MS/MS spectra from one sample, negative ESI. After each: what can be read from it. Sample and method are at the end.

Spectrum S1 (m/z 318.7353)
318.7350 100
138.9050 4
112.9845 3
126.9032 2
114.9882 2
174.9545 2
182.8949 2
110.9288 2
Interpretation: Reads as inorganic or metal-containing ion. Confidence 0.80. Retention time: 881 s. Collision energy 25.

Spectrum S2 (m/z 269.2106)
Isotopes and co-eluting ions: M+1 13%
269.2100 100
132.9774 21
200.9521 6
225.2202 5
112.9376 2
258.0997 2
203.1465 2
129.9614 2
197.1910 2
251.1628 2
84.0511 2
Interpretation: Tentative composition C16H29O3-. A better scan would help confirm this. Retention time: 881 s. Collision energy 25.

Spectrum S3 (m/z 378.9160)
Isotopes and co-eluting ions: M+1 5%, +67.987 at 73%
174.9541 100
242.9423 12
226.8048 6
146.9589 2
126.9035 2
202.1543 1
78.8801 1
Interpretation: Reads as inorganic or metal-containing ion. Confidence 0.80. Retention time: 879 s. Collision energy 25.

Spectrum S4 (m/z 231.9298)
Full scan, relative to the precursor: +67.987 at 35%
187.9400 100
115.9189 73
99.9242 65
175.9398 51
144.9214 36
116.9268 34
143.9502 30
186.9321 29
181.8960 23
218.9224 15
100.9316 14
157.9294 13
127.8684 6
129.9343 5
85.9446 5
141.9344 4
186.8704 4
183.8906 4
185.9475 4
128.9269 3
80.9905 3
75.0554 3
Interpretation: Reads as inorganic or metal-containing ion. Confidence 0.80. Retention time: 883 s. Collision energy 25.

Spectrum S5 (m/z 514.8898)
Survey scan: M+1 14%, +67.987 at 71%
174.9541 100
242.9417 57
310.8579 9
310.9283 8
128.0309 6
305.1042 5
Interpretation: Reads as inorganic or metal-containing ion. Confidence 0.80. Retention time: 883 s. Collision energy 25.

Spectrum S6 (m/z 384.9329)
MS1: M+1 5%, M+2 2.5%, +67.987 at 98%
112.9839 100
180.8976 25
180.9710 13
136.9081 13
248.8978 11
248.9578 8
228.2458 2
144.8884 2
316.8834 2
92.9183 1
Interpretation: Reads as inorganic or metal-containing ion. Confidence 0.80. Retention time: 883 s. Collision energy 25.

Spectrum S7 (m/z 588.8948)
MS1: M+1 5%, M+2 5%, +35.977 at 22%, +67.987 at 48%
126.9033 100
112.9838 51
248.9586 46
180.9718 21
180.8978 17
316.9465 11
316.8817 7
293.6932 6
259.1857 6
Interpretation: Reads as inorganic or metal-containing ion. Confidence 0.80. Retention time: 880 s. Collision energy 25.

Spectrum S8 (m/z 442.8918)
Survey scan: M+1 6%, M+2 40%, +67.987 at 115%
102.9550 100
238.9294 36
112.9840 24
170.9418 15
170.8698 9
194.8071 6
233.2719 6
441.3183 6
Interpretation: Reads as inorganic or metal-containing ion. Confidence 0.80. Retention time: 879 s. Collision energy 25.

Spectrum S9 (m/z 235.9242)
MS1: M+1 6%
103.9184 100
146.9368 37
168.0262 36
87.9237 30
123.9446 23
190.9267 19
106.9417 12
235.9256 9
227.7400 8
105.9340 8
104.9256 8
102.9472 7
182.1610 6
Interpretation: Reads as inorganic or metal-containing ion. Confidence 0.80. Retention time: 884 s. Collision energy 25.

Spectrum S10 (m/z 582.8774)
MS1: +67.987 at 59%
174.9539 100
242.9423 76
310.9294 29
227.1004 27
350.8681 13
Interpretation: Reads as inorganic or metal-containing ion. Confidence 0.80. Retention time: 880 s. Collision energy 25.

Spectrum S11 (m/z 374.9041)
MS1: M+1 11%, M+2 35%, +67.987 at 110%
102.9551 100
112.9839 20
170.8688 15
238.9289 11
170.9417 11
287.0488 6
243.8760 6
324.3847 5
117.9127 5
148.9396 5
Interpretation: Reads as salt cluster ion (C5H5O10ClNa5-). Confidence 0.97. Retention time: 881 s. Collision energy 25.

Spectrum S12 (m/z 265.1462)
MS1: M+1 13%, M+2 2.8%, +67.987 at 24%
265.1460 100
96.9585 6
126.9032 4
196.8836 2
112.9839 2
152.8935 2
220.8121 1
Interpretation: Reads as inorganic or metal-containing ion. Confidence 0.80. Retention time: 879 s. Collision energy 25.

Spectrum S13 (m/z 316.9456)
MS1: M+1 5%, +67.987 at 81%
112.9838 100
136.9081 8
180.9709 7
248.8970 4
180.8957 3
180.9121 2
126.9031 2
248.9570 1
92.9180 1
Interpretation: Reads as inorganic or metal-containing ion. Confidence 0.80. Retention time: 883 s. Collision energy 25.

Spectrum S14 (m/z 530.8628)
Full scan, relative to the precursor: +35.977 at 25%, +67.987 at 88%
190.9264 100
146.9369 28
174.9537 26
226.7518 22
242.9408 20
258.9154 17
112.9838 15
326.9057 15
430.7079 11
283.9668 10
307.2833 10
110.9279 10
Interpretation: Reads as inorganic or metal-containing ion. Confidence 0.80. Retention time: 880 s. Collision energy 25.

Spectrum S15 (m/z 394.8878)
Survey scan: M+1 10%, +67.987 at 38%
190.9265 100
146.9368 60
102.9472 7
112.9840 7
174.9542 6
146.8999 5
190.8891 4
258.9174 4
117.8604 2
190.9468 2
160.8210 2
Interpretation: Reads as inorganic or metal-containing ion. Confidence 0.80. Retention time: 884 s. Collision energy 25.

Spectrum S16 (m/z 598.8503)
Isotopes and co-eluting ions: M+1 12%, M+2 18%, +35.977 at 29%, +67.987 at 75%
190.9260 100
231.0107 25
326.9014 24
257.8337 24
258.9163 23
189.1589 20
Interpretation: Reads as inorganic or metal-containing ion. Confidence 0.80. Retention time: 880 s. Collision energy 25.

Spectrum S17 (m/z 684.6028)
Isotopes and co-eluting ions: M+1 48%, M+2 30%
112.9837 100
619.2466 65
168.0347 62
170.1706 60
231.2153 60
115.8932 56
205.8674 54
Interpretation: Tentative composition C42H83ClNO3-. Another ion of the same compound would help confirm this. Much of the strong signal is not assigned to this ion. Retention time: 882 s. Collision energy 25.

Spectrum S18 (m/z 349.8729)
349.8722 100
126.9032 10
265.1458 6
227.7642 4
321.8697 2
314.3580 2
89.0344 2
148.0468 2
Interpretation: Reads as inorganic or metal-containing ion. Confidence 0.80. Retention time: 879 s. Collision energy 25.

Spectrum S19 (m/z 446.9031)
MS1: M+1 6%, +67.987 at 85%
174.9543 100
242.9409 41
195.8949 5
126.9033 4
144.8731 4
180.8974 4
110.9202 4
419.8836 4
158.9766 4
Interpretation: Reads as inorganic or metal-containing ion. A better scan would help confirm this. Confidence 0.78. Retention time: 884 s. Collision energy 25.

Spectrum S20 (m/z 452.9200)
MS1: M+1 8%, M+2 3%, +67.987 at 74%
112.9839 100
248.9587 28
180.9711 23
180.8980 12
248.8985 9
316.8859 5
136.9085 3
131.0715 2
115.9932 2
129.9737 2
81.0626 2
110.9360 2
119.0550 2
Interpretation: Reads as inorganic or metal-containing ion. Confidence 0.80. Retention time: 879 s. Collision energy 25.

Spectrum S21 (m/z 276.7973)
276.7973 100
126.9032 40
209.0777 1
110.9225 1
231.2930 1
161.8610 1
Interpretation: Reads as inorganic or metal-containing ion. Confidence 0.65. Retention time: 881 s. Collision energy 25.

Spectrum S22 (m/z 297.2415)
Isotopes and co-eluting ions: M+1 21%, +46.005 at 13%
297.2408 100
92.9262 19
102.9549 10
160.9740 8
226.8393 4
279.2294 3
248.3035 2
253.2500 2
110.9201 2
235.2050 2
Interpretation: Reads as inorganic or metal-containing ion. Confidence 0.80. Retention time: 880 s. Collision energy 25.

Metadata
Sample origin: Mus musculus
Mass spectrometer: Thermo Q Exactive Plus Orbitrap
Study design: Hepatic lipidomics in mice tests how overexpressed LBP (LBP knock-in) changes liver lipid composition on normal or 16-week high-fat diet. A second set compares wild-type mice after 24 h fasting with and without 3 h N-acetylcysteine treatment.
Time: 16 weeks
Treatment: normal diet
Method: negative mode, reversed phase C18
Genotype: LBP overexpression knock-in (LBP KI/KI)
Material: liver
Project: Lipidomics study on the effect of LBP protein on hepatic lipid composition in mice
